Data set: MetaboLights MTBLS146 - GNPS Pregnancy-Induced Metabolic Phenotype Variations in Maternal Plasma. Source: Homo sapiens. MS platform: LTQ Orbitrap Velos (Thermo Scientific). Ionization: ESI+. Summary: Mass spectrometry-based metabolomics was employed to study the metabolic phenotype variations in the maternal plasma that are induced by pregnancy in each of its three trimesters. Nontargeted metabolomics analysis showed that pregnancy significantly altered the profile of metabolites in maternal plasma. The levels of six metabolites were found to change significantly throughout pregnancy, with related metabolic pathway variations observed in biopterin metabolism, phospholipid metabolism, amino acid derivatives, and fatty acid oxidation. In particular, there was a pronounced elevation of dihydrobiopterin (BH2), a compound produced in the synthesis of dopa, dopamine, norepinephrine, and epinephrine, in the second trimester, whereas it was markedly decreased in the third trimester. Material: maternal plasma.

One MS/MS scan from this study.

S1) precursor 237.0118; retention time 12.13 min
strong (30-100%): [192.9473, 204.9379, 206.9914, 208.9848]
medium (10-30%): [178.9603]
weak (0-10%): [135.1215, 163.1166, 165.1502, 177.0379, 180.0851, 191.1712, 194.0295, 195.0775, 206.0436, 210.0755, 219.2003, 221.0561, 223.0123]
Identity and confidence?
Likely inorganic or metal-containing ion. This scan alone may not settle the call. Confidence 0.78.
